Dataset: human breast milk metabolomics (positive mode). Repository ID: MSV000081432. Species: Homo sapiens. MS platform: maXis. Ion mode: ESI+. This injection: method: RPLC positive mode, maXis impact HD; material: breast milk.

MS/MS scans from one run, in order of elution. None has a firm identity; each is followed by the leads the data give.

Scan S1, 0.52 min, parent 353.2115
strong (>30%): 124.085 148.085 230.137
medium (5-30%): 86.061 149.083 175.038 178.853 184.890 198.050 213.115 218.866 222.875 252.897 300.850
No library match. Formula: undetermined. Small ions: 86.061 C4H8NO+.

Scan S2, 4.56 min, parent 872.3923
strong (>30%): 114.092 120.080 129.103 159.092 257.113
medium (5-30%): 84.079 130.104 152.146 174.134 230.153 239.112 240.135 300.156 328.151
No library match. Formula: undetermined.

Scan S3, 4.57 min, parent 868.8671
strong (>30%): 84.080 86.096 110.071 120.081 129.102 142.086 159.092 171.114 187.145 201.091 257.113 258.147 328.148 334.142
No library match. Formula: undetermined. Small ions: 86.096 C5H12N+, 84.080 C5H10N+. Often a marker: 86.096 (leucine or isoleucine immonium), 84.080 (lysine or pipecolate immonium); isomers are possible.

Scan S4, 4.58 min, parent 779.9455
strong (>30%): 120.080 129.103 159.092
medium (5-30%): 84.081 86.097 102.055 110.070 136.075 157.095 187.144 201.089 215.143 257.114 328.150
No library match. Formula: undetermined. Small ions: 102.055 C4H8NO2+, 86.097 C5H12N+, 84.081 C5H10N+. Often a marker: 86.097 (leucine or isoleucine immonium), 84.081 (lysine or pipecolate immonium); isomers are possible.

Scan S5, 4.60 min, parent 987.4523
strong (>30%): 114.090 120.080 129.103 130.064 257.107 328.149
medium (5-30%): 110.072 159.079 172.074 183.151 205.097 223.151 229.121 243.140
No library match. Formula: undetermined.

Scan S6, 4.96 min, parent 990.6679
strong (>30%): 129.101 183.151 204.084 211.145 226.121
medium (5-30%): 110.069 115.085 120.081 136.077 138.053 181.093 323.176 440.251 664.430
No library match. Formula: undetermined. Small ions: 120.081 C8H10N+. Often a marker: 120.081 (phenylalanine immonium); isomers are possible.

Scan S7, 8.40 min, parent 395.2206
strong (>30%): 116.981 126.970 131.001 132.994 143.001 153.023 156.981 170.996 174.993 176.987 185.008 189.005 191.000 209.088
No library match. Ranked ion formulas (unconfirmed): C17H35N2O6S+ 0.10.

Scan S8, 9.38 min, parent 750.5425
strong (>30%): 361.276 [C23H37O3+] 387.285 390.272
medium (5-30%): 91.053 [C7H7+] 93.069 [C7H9+] 96.056 108.093 123.126 129.053 [C6H9O3+] 134.108 171.119 [C13H15+] 186.076 [C8H12NO4+] 364.280 388.295 [C21H43NO3P+]
Tentative composition C43H77NO7P+. (p = 0.75)
